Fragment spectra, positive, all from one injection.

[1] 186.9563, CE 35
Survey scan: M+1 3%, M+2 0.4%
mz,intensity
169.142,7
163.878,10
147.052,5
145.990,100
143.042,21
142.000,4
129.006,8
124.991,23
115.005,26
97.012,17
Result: Likely inorganic or metal-containing ion. A better scan would help confirm this. Observed at 24.5 min.

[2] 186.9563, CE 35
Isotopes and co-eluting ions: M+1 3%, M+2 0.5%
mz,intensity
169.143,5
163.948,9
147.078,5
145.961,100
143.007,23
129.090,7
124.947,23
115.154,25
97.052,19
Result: Likely inorganic or metal-containing ion. A better scan would help confirm this. Observed at 24.2 min.

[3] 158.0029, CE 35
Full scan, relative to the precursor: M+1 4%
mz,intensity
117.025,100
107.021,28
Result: Likely inorganic or metal-containing ion. A better scan would help confirm this. Observed at 24.7 min.

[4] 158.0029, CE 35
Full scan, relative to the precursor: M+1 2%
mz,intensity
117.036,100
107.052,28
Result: Likely inorganic or metal-containing ion. A better scan would help confirm this. Observed at 24.2 min.

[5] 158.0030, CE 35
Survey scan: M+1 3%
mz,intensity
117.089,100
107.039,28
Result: Likely inorganic or metal-containing ion. A better scan would help confirm this. Observed at 24.2 min.

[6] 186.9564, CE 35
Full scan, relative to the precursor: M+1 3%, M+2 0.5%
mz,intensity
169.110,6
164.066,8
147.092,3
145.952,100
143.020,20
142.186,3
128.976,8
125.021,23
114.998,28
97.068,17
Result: Likely inorganic or metal-containing ion. A better scan would help confirm this. Observed at 25.0 min.

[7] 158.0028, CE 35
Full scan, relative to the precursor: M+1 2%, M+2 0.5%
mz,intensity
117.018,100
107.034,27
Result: Likely inorganic or metal-containing ion. A better scan would help confirm this. Observed at 24.3 min.

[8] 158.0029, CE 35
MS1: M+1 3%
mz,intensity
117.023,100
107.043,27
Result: Likely inorganic or metal-containing ion. A better scan would help confirm this. Observed at 24.3 min.

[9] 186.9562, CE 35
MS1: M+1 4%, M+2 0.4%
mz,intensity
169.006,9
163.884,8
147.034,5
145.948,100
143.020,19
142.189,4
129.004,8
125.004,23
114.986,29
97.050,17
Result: Likely inorganic or metal-containing ion. A better scan would help confirm this. Observed at 24.4 min.

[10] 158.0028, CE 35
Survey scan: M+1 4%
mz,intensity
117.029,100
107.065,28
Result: Likely inorganic or metal-containing ion. A better scan would help confirm this. Observed at 24.0 min.

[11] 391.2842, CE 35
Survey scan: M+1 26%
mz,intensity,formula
349.711,4,
279.010,27,
278.346,4,
167.113,23,
149.024,100,C8H5O3+
Result: Ion formula probably C24H39O4+. Observed at 24.4 min.

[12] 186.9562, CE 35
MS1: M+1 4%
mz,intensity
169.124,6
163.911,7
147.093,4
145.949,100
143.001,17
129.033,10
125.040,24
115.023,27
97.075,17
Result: Likely inorganic or metal-containing ion. A better scan would help confirm this. Observed at 24.4 min.

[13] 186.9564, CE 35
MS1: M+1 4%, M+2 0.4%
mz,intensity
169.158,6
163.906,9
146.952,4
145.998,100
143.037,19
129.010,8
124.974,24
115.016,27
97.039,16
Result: Likely inorganic or metal-containing ion. A better scan would help confirm this. Observed at 24.2 min.

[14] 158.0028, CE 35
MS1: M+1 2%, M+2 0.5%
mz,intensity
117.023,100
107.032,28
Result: Likely inorganic or metal-containing ion. A better scan would help confirm this. Observed at 24.0 min.

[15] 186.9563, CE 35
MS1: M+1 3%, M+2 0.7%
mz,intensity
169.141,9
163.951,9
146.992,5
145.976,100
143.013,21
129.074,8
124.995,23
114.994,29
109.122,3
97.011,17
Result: Likely inorganic or metal-containing ion. A better scan would help confirm this. Observed at 25.1 min.

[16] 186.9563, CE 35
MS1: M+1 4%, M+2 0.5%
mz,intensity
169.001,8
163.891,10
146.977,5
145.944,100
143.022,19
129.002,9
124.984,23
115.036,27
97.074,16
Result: Likely inorganic or metal-containing ion. A better scan would help confirm this. Observed at 24.3 min.

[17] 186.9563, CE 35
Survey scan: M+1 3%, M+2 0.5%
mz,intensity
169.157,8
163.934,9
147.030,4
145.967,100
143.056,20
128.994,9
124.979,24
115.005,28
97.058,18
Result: Likely inorganic or metal-containing ion. A better scan would help confirm this. Observed at 24.3 min.

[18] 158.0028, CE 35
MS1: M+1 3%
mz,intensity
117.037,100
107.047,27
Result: Likely inorganic or metal-containing ion. A better scan would help confirm this. Observed at 24.6 min.

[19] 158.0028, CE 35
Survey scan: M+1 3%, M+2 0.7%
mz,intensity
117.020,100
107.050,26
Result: Likely inorganic or metal-containing ion. A better scan would help confirm this. Observed at 24.4 min.

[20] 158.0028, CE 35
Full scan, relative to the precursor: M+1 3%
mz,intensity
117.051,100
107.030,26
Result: Likely inorganic or metal-containing ion. A better scan would help confirm this. Observed at 24.3 min.

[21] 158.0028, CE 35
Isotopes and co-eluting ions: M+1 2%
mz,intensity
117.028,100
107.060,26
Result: Likely inorganic or metal-containing ion. A better scan would help confirm this. Observed at 24.6 min.

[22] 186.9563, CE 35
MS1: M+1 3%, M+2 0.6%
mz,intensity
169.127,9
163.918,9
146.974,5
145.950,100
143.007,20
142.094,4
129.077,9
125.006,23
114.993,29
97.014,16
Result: Likely inorganic or metal-containing ion. A better scan would help confirm this. Observed at 25.1 min.

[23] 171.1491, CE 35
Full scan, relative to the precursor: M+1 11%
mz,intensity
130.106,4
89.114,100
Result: Ion formula probably C9H19N2O+. A better scan would help confirm this. Some main peaks are unassigned, so the spectrum may be mixed. Observed at 23.6 min.

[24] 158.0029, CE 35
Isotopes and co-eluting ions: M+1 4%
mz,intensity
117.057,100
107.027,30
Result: Likely inorganic or metal-containing ion. A better scan would help confirm this. Observed at 24.5 min.

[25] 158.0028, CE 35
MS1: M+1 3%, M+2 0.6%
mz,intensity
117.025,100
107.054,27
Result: Likely inorganic or metal-containing ion. A better scan would help confirm this. Observed at 24.5 min.

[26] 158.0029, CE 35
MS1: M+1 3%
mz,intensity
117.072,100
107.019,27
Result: Likely inorganic or metal-containing ion. A better scan would help confirm this. Observed at 24.5 min.

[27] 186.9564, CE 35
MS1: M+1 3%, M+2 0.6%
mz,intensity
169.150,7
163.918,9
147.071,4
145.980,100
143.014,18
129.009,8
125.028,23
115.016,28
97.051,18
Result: Likely inorganic or metal-containing ion. A better scan would help confirm this. Observed at 25.0 min.

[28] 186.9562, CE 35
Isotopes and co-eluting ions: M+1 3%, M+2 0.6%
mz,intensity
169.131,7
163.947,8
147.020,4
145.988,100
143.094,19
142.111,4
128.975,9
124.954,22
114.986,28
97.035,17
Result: Likely inorganic or metal-containing ion. A better scan would help confirm this. Observed at 24.9 min.

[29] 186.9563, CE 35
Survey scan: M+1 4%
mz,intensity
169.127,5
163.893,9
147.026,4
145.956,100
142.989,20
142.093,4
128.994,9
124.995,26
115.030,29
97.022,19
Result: Likely inorganic or metal-containing ion. A better scan would help confirm this. Observed at 24.1 min.

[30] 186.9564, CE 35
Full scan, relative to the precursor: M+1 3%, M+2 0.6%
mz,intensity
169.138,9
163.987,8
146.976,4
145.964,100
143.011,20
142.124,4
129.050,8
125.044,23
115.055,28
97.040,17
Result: Likely inorganic or metal-containing ion. A better scan would help confirm this. Observed at 25.2 min.

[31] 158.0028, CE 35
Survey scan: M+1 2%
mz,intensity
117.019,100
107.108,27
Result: Likely inorganic or metal-containing ion. A better scan would help confirm this. Observed at 24.4 min.

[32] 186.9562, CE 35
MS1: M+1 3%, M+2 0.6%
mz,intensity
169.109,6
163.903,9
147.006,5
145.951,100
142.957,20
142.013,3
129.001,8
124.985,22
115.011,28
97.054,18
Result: Likely inorganic or metal-containing ion. A better scan would help confirm this. Observed at 24.2 min.

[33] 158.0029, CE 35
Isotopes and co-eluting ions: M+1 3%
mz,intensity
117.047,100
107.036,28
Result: Likely inorganic or metal-containing ion. A better scan would help confirm this. Observed at 24.1 min.

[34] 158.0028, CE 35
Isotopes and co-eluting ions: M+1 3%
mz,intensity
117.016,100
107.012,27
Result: Likely inorganic or metal-containing ion. A better scan would help confirm this. Observed at 24.1 min.

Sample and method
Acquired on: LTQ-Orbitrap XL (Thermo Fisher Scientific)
This injection: a blank or control run
Dataset: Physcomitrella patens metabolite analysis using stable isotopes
